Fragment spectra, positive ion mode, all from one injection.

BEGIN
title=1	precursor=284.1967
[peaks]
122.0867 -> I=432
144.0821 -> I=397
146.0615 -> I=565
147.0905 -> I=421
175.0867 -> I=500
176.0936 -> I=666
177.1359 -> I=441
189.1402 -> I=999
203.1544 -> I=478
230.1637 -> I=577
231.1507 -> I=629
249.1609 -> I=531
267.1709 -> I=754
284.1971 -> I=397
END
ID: The ion is C14H26N3O3+. A better scan would help confirm this. Eluted at 0.7 min.

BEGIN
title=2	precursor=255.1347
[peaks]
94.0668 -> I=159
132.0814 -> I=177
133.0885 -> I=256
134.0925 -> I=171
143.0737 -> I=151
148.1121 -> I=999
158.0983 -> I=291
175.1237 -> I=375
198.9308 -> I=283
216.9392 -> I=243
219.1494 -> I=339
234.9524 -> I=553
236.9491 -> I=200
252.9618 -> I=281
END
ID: The ion is C12H19N2O4+. A better scan would help confirm this. Much of the strong signal is not assigned to this ion. Eluted at 0.7 min.

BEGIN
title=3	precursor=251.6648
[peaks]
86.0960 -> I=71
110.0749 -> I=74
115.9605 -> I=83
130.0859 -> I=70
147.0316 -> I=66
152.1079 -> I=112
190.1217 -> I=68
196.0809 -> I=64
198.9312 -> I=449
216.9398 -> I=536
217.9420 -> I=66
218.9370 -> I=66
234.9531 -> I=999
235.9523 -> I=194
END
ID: Not annotated. Eluted at 1.7 min.

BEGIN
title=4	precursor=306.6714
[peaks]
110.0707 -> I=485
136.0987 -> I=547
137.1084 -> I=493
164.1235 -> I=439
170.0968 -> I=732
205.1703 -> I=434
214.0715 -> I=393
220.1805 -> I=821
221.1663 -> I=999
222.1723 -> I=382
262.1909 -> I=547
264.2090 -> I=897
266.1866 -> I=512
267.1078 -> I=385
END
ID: Unassigned. Eluted at 2.1 min.

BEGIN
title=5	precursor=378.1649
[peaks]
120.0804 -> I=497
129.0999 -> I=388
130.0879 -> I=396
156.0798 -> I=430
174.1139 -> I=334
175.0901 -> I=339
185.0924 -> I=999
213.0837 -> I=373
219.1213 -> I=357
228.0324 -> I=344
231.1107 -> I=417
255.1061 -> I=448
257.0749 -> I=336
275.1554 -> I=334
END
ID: Tentative composition C18H24N3O6+. A better scan would help confirm this. Eluted at 2.7 min.

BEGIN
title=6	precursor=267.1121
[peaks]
108.0803 -> I=99 C7H10N+ (C9H5NO2 lost)
136.0738 -> I=65
167.0598 -> I=123
178.1225 -> I=73
185.0710 -> I=111 C11H9N2O+ (C5H6O lost)
193.0759 -> I=91 C13H9N2+ (C3H6O2 lost)
206.0843 -> I=145 C14H10N2+•
211.0863 -> I=243 C13H11N2O+ (C3H4O lost)
221.1089 -> I=98 C15H13N2+ (CH2O2 lost)
223.0871 -> I=218 C14H11N2O+ (C2H4O lost)
224.1270 -> I=70
239.0792 -> I=77
249.1035 -> I=119 C16H13N2O+ (H2O lost)
267.1126 -> I=999 C16H15N2O2+ precursor
END
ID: C16H15N2O2+; most likely C16H14N2O2 as [M+H]+. No structure assigned. A better scan would help confirm this. Estimated probability 0.81. Eluted at 2.9 min.
Ranked candidates for C16H14N2O2 [M+H]+: Miroprofen, CC(C(=O)O)c1ccc(-c2cn3ccccc3n2)cc1 (0.29) | 1-(3-benzyl-1-hydroxypyrrolo[1,2-a]pyrazin-4-yl)ethanone, CC(=O)c1c(Cc2ccccc2)nc(O)c2cccn12 (0.09) | other (0.62)

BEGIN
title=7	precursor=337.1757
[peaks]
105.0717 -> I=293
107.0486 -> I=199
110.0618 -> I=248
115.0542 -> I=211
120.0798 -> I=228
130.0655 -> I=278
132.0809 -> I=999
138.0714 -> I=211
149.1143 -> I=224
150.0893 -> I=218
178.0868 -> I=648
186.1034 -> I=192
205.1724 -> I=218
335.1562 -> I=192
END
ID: Tentative composition C17H25N2O5+. Eluted at 3.0 min.

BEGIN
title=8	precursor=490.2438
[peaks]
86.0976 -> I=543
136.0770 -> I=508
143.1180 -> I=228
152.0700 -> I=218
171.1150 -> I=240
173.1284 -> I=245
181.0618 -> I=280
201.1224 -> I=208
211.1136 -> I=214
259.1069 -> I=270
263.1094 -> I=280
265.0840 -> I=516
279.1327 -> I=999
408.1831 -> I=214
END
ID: No confident match or formula. Eluted at 3.0 min.

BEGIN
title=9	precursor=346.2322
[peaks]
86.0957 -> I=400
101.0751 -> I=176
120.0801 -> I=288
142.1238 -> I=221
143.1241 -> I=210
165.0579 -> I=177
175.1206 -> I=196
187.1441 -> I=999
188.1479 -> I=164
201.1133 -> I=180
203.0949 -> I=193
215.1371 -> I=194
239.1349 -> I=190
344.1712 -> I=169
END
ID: Tentative composition C16H32N3O5+. A better scan would help confirm this. Eluted at 3.0 min.

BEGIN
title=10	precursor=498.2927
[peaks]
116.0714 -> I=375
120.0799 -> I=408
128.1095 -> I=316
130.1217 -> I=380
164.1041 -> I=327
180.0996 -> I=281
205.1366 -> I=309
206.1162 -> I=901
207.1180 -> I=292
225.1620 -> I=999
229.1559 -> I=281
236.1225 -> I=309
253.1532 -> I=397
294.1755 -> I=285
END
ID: Fragments with one fitting formula: 116.0714 C5H10NO2+. Eluted at 3.2 min.

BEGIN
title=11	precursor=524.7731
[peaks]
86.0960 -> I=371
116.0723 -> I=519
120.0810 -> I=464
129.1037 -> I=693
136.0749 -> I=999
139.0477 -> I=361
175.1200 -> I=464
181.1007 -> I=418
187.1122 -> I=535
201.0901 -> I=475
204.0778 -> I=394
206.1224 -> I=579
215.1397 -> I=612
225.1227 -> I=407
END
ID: Fragments with one fitting formula: 120.0810 C8H10N+, 86.0960 C5H12N+. Eluted at 3.3 min.

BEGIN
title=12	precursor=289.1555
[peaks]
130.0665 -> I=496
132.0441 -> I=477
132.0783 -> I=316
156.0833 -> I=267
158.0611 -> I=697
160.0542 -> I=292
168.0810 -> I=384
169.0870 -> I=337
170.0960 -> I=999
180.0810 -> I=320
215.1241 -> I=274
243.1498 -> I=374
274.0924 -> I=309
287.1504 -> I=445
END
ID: Tentative composition C16H21N2O3+. Eluted at 3.3 min.

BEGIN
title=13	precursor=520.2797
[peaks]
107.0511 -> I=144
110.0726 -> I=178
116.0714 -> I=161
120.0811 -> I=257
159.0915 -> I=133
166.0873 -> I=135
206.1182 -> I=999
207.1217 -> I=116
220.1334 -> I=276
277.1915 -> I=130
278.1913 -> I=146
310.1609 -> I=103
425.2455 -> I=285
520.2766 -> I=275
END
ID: Fragments with one fitting formula: 166.0873 C9H12NO2+, 159.0915 C10H11N2+, 120.0811 C8H10N+, 116.0714 C5H10NO2+. Eluted at 3.4 min.

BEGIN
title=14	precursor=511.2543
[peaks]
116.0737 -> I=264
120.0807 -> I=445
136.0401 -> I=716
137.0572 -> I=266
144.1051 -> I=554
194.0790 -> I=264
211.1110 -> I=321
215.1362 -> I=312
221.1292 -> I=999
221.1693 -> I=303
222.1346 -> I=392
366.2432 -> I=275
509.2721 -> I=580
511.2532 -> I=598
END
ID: Fragments with one fitting formula: 120.0807 C8H10N+. Eluted at 3.7 min.

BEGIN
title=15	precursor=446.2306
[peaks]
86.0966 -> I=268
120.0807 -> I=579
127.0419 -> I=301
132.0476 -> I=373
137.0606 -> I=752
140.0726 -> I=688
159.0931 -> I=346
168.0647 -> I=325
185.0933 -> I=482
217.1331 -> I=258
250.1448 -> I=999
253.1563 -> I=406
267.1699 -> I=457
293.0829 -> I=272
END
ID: Fragments with one fitting formula: 137.0606 C8H9O2+, 120.0807 C8H10N+, 86.0966 C5H12N+. Eluted at 3.8 min.

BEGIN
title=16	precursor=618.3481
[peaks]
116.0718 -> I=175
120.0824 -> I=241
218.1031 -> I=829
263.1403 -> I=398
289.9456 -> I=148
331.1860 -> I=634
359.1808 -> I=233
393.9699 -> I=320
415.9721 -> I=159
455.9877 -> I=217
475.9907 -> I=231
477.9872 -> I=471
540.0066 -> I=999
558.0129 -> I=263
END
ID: No confident match or formula. Eluted at 3.9 min.

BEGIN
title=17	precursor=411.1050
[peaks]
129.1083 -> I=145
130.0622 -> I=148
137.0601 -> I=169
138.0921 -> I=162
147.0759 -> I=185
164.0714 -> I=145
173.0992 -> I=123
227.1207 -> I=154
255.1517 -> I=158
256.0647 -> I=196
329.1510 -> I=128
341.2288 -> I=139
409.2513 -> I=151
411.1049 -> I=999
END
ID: The ion is C20H20NaO8+. This ion alone may not settle the call. Much of the strong signal is not assigned to this ion. Eluted at 4.1 min.

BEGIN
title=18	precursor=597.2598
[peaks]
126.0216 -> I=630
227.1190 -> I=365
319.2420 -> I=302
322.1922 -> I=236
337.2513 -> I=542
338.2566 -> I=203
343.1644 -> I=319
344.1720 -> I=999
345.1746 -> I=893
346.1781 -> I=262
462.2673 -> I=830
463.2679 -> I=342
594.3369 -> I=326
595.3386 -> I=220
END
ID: [M+H]+ of C26H45NO10S2; a weak lead is 3-Sulfocholyltaurine, CC(CCC(=O)NCCS(=O)(=O)O)C1CCC2C3C(O)CC4CC(OS(=O)(=O)O)CCC4(C)C3CC(O)C12C or something close to it. Class: Steroids and steroid derivatives. The selected precursor is its M+1 isotope peak. Estimated probability 0.51. Eluted at 4.1 min.

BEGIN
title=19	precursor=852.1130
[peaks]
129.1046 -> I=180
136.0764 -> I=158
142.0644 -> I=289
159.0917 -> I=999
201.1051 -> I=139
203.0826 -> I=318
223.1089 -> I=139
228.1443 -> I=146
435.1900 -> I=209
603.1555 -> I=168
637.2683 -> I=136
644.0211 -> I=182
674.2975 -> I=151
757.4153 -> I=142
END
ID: Fragments with one fitting formula: 159.0917 C10H11N2+, 136.0764 C8H10NO+. Eluted at 4.3 min.

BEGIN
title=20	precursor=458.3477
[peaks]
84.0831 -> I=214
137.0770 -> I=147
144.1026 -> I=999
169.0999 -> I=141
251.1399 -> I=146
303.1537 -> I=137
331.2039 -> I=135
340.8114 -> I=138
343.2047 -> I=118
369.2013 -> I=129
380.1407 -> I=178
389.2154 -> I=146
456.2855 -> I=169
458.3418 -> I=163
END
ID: Fragments with one fitting formula: 144.1026 C7H14NO2+. Eluted at 4.5 min.

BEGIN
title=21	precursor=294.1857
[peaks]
91.0536 -> I=534 C7H7+
105.0691 -> I=549
117.0693 -> I=601 C9H9+ (C11H15NO lost)
129.0706 -> I=185 C10H9+ (C10H15NO lost)
155.0863 -> I=341 C12H11+ (C8H13NO lost)
178.0792 -> I=180
179.0837 -> I=263
191.0858 -> I=999 C15H11+ (C5H13NO lost)
192.0899 -> I=265
203.0856 -> I=168
204.0917 -> I=309
205.1040 -> I=248
218.1088 -> I=351 C17H14+•
233.1313 -> I=483
END
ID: The ion is C20H24NO+. Class: Dibenzocycloheptenes. A better scan would help confirm this. Estimated probability 0.98. Eluted at 4.7 min.

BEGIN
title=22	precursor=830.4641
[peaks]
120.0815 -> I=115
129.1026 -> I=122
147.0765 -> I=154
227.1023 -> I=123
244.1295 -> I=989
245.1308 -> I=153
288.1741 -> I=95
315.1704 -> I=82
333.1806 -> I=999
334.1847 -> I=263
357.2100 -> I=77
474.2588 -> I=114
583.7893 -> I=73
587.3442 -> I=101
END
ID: Fragments with one fitting formula: 147.0765 C5H11N2O3+, 129.1026 C6H13N2O+, 120.0815 C8H10N+. Eluted at 5.4 min.

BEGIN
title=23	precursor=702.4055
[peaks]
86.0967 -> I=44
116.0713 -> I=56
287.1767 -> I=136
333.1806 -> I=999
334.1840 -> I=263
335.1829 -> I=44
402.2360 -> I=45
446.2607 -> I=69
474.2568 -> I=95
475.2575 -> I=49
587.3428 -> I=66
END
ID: Fragments with one fitting formula: 116.0713 C5H10NO2+. Eluted at 5.7 min.

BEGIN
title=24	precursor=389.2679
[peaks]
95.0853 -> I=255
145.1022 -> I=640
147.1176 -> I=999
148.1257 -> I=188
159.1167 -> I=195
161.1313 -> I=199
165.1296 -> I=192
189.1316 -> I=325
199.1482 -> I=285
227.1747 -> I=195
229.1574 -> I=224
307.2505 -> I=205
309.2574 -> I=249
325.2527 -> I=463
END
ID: Tentative composition C24H37O4+. Eluted at 5.8 min.

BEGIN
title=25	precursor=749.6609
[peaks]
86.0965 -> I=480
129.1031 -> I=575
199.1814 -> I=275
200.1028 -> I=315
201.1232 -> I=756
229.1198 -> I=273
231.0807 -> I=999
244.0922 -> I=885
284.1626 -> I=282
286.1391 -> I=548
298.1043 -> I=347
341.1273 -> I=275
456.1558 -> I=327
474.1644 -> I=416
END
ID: Fragments with one fitting formula: 129.1031 C6H13N2O+, 86.0965 C5H12N+. Eluted at 6.3 min.

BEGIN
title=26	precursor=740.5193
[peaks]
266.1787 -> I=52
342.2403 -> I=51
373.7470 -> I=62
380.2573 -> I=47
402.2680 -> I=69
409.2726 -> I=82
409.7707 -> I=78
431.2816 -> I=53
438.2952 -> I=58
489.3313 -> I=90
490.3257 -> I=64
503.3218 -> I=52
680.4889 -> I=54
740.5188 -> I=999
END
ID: Tentative composition C39H76NNaO8P+. This ion alone may not settle the call. Eluted at 11.5 min.

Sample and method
Organism: Mus musculus
MS platform: maXis
This injection: treatment stage: Pre-treatment; material: feces; method: C18 reverse phase, positive ESI LC-MS/MS; treatment: drinking water only (control); time: d0 pre treatment
